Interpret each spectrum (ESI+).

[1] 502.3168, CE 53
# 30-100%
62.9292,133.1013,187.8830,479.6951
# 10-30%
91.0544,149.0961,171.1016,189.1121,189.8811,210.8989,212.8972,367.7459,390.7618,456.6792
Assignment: [M+NH4]+ of C29H40O6, probably CCCc1ccc(C2OC(C(O)CO)C3OC(c4ccc(CCC)cc4)OC(CCC)C3O2)cc1. Much of the strong signal is not assigned to this ion. The spectrum may be mixed. Eluted at 190 s.

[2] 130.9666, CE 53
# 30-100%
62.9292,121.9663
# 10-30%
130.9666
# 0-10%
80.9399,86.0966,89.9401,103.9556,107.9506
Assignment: Probably not a sample metabolite as such: copper adduct ion, CuC3H4N2+. Confidence 0.93. Eluted at 191 s.

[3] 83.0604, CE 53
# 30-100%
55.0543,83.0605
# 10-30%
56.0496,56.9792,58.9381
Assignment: Ion C4H7N2+, likely [M+H]+ of C4H6N2; structure open. Eluted at 192 s.

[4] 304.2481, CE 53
# 30-100%
69.0700 [C5H9+],111.1169 [C8H15+]
# 10-30%
57.0701 [C4H9+],62.9292,199.1694 [C12H23O2+]
# 0-10%
55.0544 [C4H7+],67.0543 [C5H7+],71.0857 [C5H11+],81.0700 [C6H9+],85.1012 [C6H13+],91.0543 [C7H7+],95.0856 [C7H11+],112.1202,286.9413
Assignment: [M+NH4]+ of C16H30O4, probably 2,2,4-Trimethyl-1,3-pentadienol diisobutyrate, CC(C)C(=O)OCC(C)(C)C(OC(=O)C(C)C)C(C)C. Confidence 0.79. Eluted at 193 s.
Candidates for C16H30O4 [M+NH4]+, with the chance of each: 0.79 2,2,4-Trimethyl-1,3-pentadienol diisobutyrate, CC(C)C(=O)OCC(C)(C)C(OC(=O)C(C)C)C(C)C; 0.04 (3-butanoyloxy-2,2,4-trimethylpentyl) butanoate, CCCC(=O)OCC(C)(C)C(OC(=O)CCC)C(C)C; 0.17 not listed

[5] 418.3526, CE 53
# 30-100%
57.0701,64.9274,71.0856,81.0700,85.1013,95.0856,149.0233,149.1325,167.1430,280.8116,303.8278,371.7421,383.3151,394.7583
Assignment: Precursor loses H2O + NH3 to 383.3151. Fragments with one fitting formula: 167.1430 C11H19O+, 149.1325 C11H17+, 95.0856 C7H11+, 85.1013 C6H13+, 81.0700 C6H9+, 71.0856 C5H11+, 57.0701 C4H9+. The spectrum may be mixed. Eluted at 194 s.

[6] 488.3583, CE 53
# 30-100%
57.0701 [C4H9+ from *C(C)(C)C],89.0598,121.0649 [C8H9O+],133.0860,165.0911 [C10H13O2+],359.2061 [C18H31O7+ from *c1ccc(OCCOCCOCCOCCOCCOCCO)cc1],471.3318 [C26H47O7+ loss of NH3]
# 10-30%
91.0543 [C7H7+],177.1122,233.1898 [C16H25O+ from *CCOc1ccc(C(C)(C)CC(C)(C)C)cc1],277.2162,361.1925,472.3353,473.3182
Assignment: [M+NH4]+ of C26H46O7, probably CC(C)(C)CC(C)(C)c1ccc(OCCOCCOCCOCCOCCOCCO)cc1. Likely class: Benzene and substituted derivatives. Confidence 0.75. Eluted at 194 s.
Candidates for C26H46O7 [M+NH4]+, with the chance of each: 0.75 CC(C)(C)CC(C)(C)c1ccc(OCCOCCOCCOCCOCCOCCO)cc1; 0.25 not listed

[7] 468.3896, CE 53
# 30-100%
71.0856 [C5H11+],89.0598,133.0860,451.3635 [C24H51O7+ loss of NH3],453.3436
# 10-30%
57.0701 [C4H9+],85.1013 [C6H13+],100.1123,130.0864,177.1121,209.1650,210.1489 [C12H20NO2+],257.2474 [C16H33O2+],283.1752 [C12H27O7+]
Assignment: Tentatively Hexaethylene glycol monododecyl ether, CCCCCCCCCCCCOCCOCCOCCOCCOCCOCCO or a related isomer (C24H50O7, [M+NH4]+). Confidence 0.50. Eluted at 194 s.
Candidates for C24H50O7 [M+NH4]+, with the chance of each: 0.40 Hexaethylene glycol monododecyl ether, CCCCCCCCCCCCOCCOCCOCCOCCOCCOCCO; 0.04 CCCCCCCC(CCCC)OCCOCCOCCOCCOCCOCCO; 0.03 CCCCCCCCCCCCC(O)COCCOCCOCCOCCOCCO; 0.53 not listed

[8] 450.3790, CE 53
# 30-100%
74.0965 [C4H12N+],415.3417 [C24H47O5+ loss of H2O + NH3]
# 10-30%
75.0441 [C3H7O2+],341.3049 [C21H41O3+]
# 0-10%
57.0338 [C3H5O+],57.0701 [C4H9+],71.0856 [C5H11+],81.0700 [C6H9+],85.1013 [C6H13+],95.0857 [C7H11+],131.0704 [C6H11O3+],267.2679,342.3075,416.3451
Assignment: Tentative composition C24H52NO6+. Another ion of the same compound would help confirm this. Confidence 0.72. Eluted at 194 s.

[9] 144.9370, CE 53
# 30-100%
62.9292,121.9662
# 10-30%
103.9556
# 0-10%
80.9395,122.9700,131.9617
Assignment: Reads as inorganic or metal-containing ion. Confidence 0.80. The spectrum may be mixed. Eluted at 196 s.

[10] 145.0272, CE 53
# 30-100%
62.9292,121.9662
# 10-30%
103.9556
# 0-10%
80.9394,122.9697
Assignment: Reads as inorganic or metal-containing ion. Confidence 0.80. The spectrum may be mixed. Eluted at 196 s.

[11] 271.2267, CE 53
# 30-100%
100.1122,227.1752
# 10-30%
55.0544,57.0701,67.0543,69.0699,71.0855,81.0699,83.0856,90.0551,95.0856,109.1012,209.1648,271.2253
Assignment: Ion C16H31O3+, likely [M+H]+ of C16H30O3; structure open. Eluted at 197 s.

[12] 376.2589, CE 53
# 30-100%
57.0701 [C4H9+],341.3046,376.2588 [precursor]
# 10-30%
67.0543 [C5H7+],71.0856 [C5H11+],81.0699 [C6H9+],85.1012 [C6H13+],95.0856 [C7H11+],97.1013 [C7H13+],267.2680,302.1860 [C17H24N3O2+ loss of C4H10O],342.3080
# 0-10%
83.0856 [C6H11+],109.1012 [C8H13+]
Assignment: Tentative composition C21H34N3O3+. The call may need more than this one scan. Confidence 0.68. The spectrum may be mixed. Eluted at 197 s.
Candidates for C21H33N3O3 [M+H]+, with the chance of each: 0.33 CC(C)(C)C(=O)Nc1cc(NC(=O)C(C)(C)C)cc(NC(=O)C(C)(C)C)c1; 0.03 CC(C)CC(=O)Nc1cc(NC(=O)C(C)(C)C)cc(NC(=O)C(C)(C)C)c1; 0.64 not listed

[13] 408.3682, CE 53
# 30-100%
57.0701 [C4H9+],71.0856 [C5H11+],75.0441 [C3H7O2+],149.0233
# 10-30%
57.0337 [C3H5O+],65.0387 [C5H5+],85.1012 [C6H13+],131.0703 [C6H11O3+],133.0860,149.0808 [C6H13O4+],160.0426,167.0339,167.0914 [C6H15O5+],391.3413 [C22H47O5+ loss of NH3]
Assignment: Composition C22H50NO5+; not identified further. Likely class: Glycerolipids. Confidence 0.94. Eluted at 198 s.

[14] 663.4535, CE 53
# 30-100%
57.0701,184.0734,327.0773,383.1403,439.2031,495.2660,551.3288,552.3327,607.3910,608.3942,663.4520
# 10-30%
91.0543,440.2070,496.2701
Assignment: Precursor loses C4H8 to 607.3910. Fragments with one fitting formula: 91.0543 C7H7+, 57.0701 C4H9+. Commonly read as 91.0543 (benzyl or tropylium), though other structures fit. Eluted at 199 s.

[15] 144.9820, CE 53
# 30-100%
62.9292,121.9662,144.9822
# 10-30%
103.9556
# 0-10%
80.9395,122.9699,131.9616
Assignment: Reads as inorganic or metal-containing ion. Confidence 0.80. Eluted at 200 s.

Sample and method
Mass spectrometer: Thermo Q Exactive Orbitrap
Study design: Ovarian cancer cell lines OVCAR-5 and CaOV3 and their carboplatin-resistant derivatives were compared by untargeted metabolomics to find features of chemoresistance. Media-only controls, extraction blanks and pooled QCs were also run.
Method: MS/MS positive mode
Run type: pooled QC
Sample metadata: material: Cultured cells; chromatography: HILIC; SeQuant ZIC-pHILIC (150 x 4.2 mm, 5 um)
Data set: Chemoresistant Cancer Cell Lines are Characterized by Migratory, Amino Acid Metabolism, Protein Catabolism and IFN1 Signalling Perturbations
